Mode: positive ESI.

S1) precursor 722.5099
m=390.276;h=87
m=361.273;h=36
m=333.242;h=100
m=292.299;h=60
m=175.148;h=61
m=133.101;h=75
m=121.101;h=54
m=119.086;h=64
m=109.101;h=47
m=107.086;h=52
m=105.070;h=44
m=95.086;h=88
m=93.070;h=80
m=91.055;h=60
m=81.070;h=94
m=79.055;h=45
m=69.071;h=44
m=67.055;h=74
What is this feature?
Tentative composition C41H73NO7P+. Another ion of the same compound would help confirm this. Retention 22.4 min.
Fragment ions: 67.055 C5H7+; 69.071 C5H9+; 79.055 C6H7+; 81.070 C6H9+; 91.055 C7H7+; 93.070 C7H9+; 95.086 C7H11+; 105.070 C8H9+; 107.086 C8H11+; 109.101 C8H13+; 119.086 C9H11+; 133.101 C10H13+; 175.148 C13H19+; 390.276 C20H41NO4P+

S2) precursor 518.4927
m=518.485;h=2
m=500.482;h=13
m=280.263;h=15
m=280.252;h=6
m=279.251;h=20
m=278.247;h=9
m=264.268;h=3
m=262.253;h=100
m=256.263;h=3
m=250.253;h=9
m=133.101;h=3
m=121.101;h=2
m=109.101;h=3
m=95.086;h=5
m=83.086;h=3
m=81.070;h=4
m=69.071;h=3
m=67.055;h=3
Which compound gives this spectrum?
Tentatively the lipid Cer 34:2;O2 (C34H65NO3, [M+H-H2O]+). Retention 22.5 min.
Fragment ions: 81.070 C6H9+; 95.086 C7H11+; 250.253 C17H32N+; 262.253 C18H32N+

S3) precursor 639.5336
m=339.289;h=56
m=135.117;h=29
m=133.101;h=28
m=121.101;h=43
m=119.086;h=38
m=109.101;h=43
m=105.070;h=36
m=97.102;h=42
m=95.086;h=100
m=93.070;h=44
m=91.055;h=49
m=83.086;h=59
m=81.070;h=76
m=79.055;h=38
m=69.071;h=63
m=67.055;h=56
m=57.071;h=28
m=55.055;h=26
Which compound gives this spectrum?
Tentative composition C42H71O4+. Retention 22.5 min.
Fragment ions: 55.055 C4H7+; 57.071 C4H9+; 67.055 C5H7+; 69.071 C5H9+; 79.055 C6H7+; 81.070 C6H9+; 83.086 C6H11+; 91.055 C7H7+; 93.070 C7H9+; 95.086 C7H11+; 97.102 C7H13+; 105.070 C8H9+; 109.101 C8H13+; 119.086 C9H11+; 133.101 C10H13+; 135.117 C10H15+

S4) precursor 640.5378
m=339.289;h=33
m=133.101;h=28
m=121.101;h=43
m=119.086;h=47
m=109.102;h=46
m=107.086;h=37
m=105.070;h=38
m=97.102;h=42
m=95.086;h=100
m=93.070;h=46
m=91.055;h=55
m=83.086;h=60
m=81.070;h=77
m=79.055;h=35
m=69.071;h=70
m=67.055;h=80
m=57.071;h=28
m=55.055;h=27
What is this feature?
Low-mass fragments fit 133.101 C10H13+, 119.086 C9H11+, 109.102 C8H13+, 107.086 C8H11+, 105.070 C8H9+, 97.102 C7H13+, 95.086 C7H11+, 93.070 C7H9+, 91.055 C7H7+, 83.086 C6H11+, 81.070 C6H9+, 79.055 C6H7+, 69.071 C5H9+, 67.055 C5H7+. Possible markers: 91.055 (benzyl or tropylium). Retention 22.6 min.

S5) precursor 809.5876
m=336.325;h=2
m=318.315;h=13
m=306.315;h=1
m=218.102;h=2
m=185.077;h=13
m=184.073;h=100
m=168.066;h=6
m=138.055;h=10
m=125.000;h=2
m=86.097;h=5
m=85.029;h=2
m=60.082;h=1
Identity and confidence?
Low-mass fragments fit 168.066 C8H10NO3+, 138.055 C7H8NO2+, 86.097 C5H12N+. Retention 22.7 min.

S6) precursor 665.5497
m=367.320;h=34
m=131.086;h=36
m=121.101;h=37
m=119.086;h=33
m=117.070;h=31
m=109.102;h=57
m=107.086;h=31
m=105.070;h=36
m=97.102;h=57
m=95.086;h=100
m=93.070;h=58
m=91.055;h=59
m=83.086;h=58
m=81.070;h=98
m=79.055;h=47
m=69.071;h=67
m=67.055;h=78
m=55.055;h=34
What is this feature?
Tentative composition C44H73O4+. Retention 22.8 min.
Fragment ions: 55.055 C4H7+; 67.055 C5H7+; 69.071 C5H9+; 79.055 C6H7+; 81.070 C6H9+; 83.086 C6H11+; 91.055 C7H7+; 93.070 C7H9+; 95.086 C7H11+; 97.102 C7H13+; 105.070 C8H9+; 107.086 C8H11+; 109.102 C8H13+; 117.070 C9H9+; 119.086 C9H11+; 131.086 C10H11+

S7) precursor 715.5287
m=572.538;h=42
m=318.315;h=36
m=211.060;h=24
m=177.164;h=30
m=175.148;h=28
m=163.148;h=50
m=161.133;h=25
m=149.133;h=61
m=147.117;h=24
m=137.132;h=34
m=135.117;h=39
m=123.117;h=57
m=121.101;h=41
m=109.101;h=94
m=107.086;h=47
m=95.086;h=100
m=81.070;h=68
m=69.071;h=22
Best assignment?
Candidate ion formulas, none certain: C39H75N2O7S+ (score 0.51, explains 92%); C47H71O5+ (score 0.48, explains 87%). Under C39H75N2O7S+: assigned ions: 211.060 C10H11O5+, 177.164 C13H21+, 175.148 C13H19+, 163.148 C12H19+, 161.133 C12H17+, 149.133 C11H17+, 147.117 C11H15+, 137.132 C10H17+, 135.117 C10H15+, 123.117 C9H15+, 109.101 C8H13+, 107.086 C8H11+, 95.086 C7H11+, 81.070 C6H9+, 69.071 C5H9+. Retention 22.8 min.

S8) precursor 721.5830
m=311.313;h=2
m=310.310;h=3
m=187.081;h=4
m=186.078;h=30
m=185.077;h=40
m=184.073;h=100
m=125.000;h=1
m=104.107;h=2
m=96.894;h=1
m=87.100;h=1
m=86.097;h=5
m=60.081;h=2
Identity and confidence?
Likely formula C39H81N2O7P ([M+H]+, ion C39H82N2O7P+). Retention 22.8 min.
Fragment ions: 86.097 C5H12N+; 184.073 C5H15NO4P+

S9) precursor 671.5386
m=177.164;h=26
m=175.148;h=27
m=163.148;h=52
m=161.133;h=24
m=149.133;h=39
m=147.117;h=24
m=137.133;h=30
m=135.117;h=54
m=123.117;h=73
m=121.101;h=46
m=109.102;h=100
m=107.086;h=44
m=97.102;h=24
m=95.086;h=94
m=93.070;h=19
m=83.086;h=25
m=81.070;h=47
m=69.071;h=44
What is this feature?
Candidate ion formulas, none certain: C46H71O3+ (score 0.71, explains 96%). If right, neutral C46H70O3, [M+H]+. Under C46H71O3+: fragments: 177.164 C13H21+, 175.148 C13H19+, 163.148 C12H19+, 161.133 C12H17+, 149.133 C11H17+, 147.117 C11H15+, 137.133 C10H17+, 135.117 C10H15+, 123.117 C9H15+, 109.102 C8H13+, 107.086 C8H11+, 97.102 C7H13+, 95.086 C7H11+, 93.070 C7H9+, 83.086 C6H11+, 81.070 C6H9+, 69.071 C5H9+. Retention 22.8 min.

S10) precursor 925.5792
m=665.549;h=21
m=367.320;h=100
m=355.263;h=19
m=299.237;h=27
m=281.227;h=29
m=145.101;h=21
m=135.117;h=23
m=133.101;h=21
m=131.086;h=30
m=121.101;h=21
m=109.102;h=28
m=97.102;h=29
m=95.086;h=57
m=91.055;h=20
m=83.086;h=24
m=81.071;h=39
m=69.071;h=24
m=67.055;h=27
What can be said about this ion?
Low-mass fragments fit 145.101 C11H13+, 135.117 C10H15+, 133.101 C10H13+, 131.086 C10H11+, 109.102 C8H13+, 97.102 C7H13+, 95.086 C7H11+, 91.055 C7H7+, 83.086 C6H11+, 81.071 C6H9+. Possible markers: 91.055 (benzyl or tropylium). Retention 22.9 min.

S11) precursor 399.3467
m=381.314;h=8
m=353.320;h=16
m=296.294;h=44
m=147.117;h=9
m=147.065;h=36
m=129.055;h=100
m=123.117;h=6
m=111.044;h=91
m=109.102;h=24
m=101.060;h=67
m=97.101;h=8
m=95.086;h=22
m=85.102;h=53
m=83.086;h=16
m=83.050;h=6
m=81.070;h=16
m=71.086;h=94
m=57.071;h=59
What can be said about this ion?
Likely formula C24H46O4 ([M+H]+, ion C24H47O4+). Likely class: Fatty Acyls. Retention 22.9 min.
Possible structures for C24H46O4 [M+H]+ (probability): 0.16 bis(7-methyloctyl) hexanedioate, CC(C)CCCCCCOC(=O)CCCCC(=O)OCCCCCCC(C)C; 0.03 dinonyl hexanedioate, CCCCCCCCCOC(=O)CCCCC(=O)OCCCCCCCCC; 0.81 none of these
Fragment ions: 57.071 C4H9+; 71.086 C5H11+; 81.070 C6H9+; 83.050 C5H7O+; 83.086 C6H11+; 85.102 C6H13+; 95.086 C7H11+; 97.101 C7H13+; 101.060 C5H9O2+; 109.102 C8H13+; 111.044 C6H7O2+; 123.117 C9H15+; 129.055 C6H9O3+; 147.065 C6H11O4+; 147.117 C11H15+

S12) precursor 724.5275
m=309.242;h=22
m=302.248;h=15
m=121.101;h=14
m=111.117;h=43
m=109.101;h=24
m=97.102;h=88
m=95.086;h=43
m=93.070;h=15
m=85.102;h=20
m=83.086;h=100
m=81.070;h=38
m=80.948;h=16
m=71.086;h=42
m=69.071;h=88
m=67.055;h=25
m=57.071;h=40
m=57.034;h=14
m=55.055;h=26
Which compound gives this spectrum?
Tentative composition C41H75NO7P+. Likely class: Glycerophospholipids. Retention 23.0 min.
Fragment ions: 55.055 C4H7+; 57.034 C3H5O+; 57.071 C4H9+; 67.055 C5H7+; 69.071 C5H9+; 71.086 C5H11+; 81.070 C6H9+; 83.086 C6H11+; 85.102 C6H13+; 93.070 C7H9+; 95.086 C7H11+; 97.102 C7H13+; 109.101 C8H13+; 111.117 C8H15+; 302.248 C20H32NO+

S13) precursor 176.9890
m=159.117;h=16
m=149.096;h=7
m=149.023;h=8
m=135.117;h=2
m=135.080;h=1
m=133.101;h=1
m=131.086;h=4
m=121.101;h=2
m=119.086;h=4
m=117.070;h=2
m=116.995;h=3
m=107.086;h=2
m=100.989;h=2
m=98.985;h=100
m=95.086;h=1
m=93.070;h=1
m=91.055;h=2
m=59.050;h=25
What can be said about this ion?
No confident match or formula. Retention 23.0 min.

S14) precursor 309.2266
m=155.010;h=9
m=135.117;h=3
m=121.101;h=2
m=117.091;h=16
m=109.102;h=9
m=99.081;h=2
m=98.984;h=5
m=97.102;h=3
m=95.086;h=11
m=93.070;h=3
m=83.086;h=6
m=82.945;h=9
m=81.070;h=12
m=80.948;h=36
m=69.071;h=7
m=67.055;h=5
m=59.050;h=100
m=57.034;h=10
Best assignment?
Likely formula C15H32O6 ([M+H]+, ion C15H33O6+). Likely class: Organooxygen compounds. Retention 23.0 min.
Possible structures for C15H32O6 [M+H]+ (probability): 0.30 PPG (5), CC(O)COC(C)COC(C)COC(C)COC(C)CO; 0.05 CC(O)COCC(C)OC(C)COCC(C)OC(C)CO; 0.03 CC(O)COC(C)COCC(C)OCC(C)OCC(C)O; 0.62 none of these
Fragment ions: 57.034 C3H5O+; 59.050 C3H7O+; 67.055 C5H7+; 69.071 C5H9+; 81.070 C6H9+; 83.086 C6H11+; 95.086 C7H11+; 109.102 C8H13+; 117.091 C6H13O2+

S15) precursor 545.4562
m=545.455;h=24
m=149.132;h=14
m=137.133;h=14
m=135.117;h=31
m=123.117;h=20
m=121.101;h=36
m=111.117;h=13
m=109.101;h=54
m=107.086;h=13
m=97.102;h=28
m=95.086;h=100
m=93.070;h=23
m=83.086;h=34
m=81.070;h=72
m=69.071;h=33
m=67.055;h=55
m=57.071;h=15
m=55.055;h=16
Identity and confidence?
Tentative composition C35H61O4+. Retention 23.1 min.
Fragment ions: 55.055 C4H7+; 57.071 C4H9+; 67.055 C5H7+; 69.071 C5H9+; 81.070 C6H9+; 83.086 C6H11+; 93.070 C7H9+; 95.086 C7H11+; 97.102 C7H13+; 107.086 C8H11+; 109.101 C8H13+; 111.117 C8H15+; 123.117 C9H15+; 135.117 C10H15+; 137.133 C10H17+; 149.132 C11H17+; 545.455 C35H61O4+ precursor

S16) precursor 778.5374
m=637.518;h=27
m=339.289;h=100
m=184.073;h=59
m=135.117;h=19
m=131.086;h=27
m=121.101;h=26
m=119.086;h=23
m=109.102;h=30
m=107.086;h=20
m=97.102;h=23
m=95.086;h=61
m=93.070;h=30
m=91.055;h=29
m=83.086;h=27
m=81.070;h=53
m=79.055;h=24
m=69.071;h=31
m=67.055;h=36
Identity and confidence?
Composition C44H77NO8P+; not identified further. Likely class: Glycerophospholipids. Retention 23.2 min.
Fragment ions: 67.055 C5H7+; 69.071 C5H9+; 79.055 C6H7+; 81.070 C6H9+; 83.086 C6H11+; 91.055 C7H7+; 93.070 C7H9+; 95.086 C7H11+; 97.102 C7H13+; 107.086 C8H11+; 109.102 C8H13+; 119.086 C9H11+; 131.086 C10H11+; 135.117 C10H15+; 184.073 C5H15NO4P+

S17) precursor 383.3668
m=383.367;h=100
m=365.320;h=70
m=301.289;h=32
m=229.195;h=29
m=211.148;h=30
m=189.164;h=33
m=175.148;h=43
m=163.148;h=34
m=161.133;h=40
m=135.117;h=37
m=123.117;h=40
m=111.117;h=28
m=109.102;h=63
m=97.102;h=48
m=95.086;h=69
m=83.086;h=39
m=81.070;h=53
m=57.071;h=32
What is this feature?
Tentative composition C28H47+. Likely class: Steroids and steroid derivatives. Retention 23.3 min.
Possible structures (probability): 0.30 Campesterol, CC(C)C(C)CCC(C)C1CCC2C3CC=C4CC(O)CCC4(C)C3CCC12C as [M+H-H2O]+; 0.07 CC(CCCC(C)C)=C1CCC2C3CC=C4CC(C)CCC4(C)C3CCC12C as [M+H]+; 0.04 C=C1CCC2(C)C(=CCC3C2CCC2(C)C(C(C)CCCC(C)C)CCC32)C1 as [M+H]+; 0.59 none of these
Fragment ions: 57.071 C4H9+; 81.070 C6H9+; 83.086 C6H11+; 95.086 C7H11+; 97.102 C7H13+; 109.102 C8H13+; 111.117 C8H15+; 123.117 C9H15+; 135.117 C10H15+; 161.133 C12H17+; 163.148 C12H19+; 175.148 C13H19+; 189.164 C14H21+; 229.195 C17H25+; 301.289 C22H37+; 383.367 C28H47+ precursor

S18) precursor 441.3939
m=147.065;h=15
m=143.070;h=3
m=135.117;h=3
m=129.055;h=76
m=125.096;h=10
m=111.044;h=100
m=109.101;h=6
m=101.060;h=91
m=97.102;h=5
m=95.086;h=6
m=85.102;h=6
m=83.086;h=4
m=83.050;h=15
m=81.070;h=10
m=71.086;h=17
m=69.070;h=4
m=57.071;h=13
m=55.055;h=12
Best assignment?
Candidate ion formulas, none certain: C27H53O4+ (score 0.84, explains 85%). If right, neutral C27H52O4, [M+H]+. Under C27H53O4+: assigned ions: 147.065 C6H11O4+, 129.055 C6H9O3+, 125.096 C8H13O+, 111.044 C6H7O2+, 109.101 C8H13+, 101.060 C5H9O2+, 97.102 C7H13+, 95.086 C7H11+, 85.102 C6H13+, 83.050 C5H7O+, 81.070 C6H9+, 71.086 C5H11+, 57.071 C4H9+, 55.055 C4H7+. Retention 23.3 min.

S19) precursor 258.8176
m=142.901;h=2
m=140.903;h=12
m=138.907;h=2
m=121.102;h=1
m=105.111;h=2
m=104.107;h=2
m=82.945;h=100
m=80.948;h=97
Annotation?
Likely inorganic or metal-containing ion. Retention 23.3 min.

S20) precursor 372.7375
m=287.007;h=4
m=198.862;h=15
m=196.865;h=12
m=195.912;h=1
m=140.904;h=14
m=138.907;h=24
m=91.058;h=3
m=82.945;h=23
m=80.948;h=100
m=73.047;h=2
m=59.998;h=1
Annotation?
Likely inorganic or metal-containing ion. Retention 23.4 min.

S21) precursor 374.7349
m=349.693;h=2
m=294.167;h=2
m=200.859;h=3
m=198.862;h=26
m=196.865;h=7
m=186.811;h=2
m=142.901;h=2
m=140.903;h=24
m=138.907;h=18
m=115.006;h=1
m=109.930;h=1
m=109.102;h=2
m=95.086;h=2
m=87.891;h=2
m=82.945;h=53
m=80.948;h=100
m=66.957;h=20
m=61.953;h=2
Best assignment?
Likely inorganic or metal-containing ion. Retention 23.4 min.

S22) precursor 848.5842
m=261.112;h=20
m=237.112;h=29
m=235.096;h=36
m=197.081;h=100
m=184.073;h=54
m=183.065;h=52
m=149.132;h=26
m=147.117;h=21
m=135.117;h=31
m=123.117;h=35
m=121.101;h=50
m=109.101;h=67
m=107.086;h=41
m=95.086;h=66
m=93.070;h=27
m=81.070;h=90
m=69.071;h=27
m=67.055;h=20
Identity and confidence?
Low-mass fragments fit 149.132 C11H17+, 147.117 C11H15+, 135.117 C10H15+, 123.117 C9H15+, 109.101 C8H13+, 107.086 C8H11+, 95.086 C7H11+, 93.070 C7H9+, 81.070 C6H9+, 67.055 C5H7+. Retention 23.4 min.

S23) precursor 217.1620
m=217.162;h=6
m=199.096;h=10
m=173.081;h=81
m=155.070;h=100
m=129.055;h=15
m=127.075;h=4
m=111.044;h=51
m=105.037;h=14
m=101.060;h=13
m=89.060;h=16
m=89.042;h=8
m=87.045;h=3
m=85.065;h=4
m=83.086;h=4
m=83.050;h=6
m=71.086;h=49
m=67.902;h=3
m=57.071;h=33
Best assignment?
Low-mass fragments fit 71.086 C5H11+. Retention 23.5 min.

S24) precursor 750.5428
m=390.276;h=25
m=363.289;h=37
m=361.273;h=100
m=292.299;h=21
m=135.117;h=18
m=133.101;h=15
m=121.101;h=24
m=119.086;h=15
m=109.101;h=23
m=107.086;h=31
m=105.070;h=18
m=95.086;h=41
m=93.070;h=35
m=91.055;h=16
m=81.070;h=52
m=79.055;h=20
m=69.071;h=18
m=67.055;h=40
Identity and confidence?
Composition C43H77NO7P+; not identified further. Likely class: Glycerophospholipids. Retention 23.6 min.
Fragment ions: 67.055 C5H7+; 69.071 C5H9+; 79.055 C6H7+; 81.070 C6H9+; 91.055 C7H7+; 93.070 C7H9+; 95.086 C7H11+; 105.070 C8H9+; 107.086 C8H11+; 109.101 C8H13+; 119.086 C9H11+; 133.101 C10H13+; 135.117 C10H15+

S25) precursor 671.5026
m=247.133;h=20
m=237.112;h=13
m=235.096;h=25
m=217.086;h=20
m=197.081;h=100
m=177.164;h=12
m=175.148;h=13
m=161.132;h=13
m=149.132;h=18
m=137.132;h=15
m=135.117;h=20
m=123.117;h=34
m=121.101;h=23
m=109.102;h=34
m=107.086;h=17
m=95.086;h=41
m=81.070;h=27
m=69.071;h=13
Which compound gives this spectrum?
Low-mass fragments fit 161.132 C12H17+, 149.132 C11H17+, 137.132 C10H17+, 135.117 C10H15+, 123.117 C9H15+, 109.102 C8H13+, 107.086 C8H11+, 95.086 C7H11+, 81.070 C6H9+, 69.071 C5H9+. Retention 23.7 min.

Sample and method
Species named by the depositors: Bathymodiolus antarcticus|1684310
Mass spectrometer: Q Exactive
Preparation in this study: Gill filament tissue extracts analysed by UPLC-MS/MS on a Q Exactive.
Material: gill filament
Dataset: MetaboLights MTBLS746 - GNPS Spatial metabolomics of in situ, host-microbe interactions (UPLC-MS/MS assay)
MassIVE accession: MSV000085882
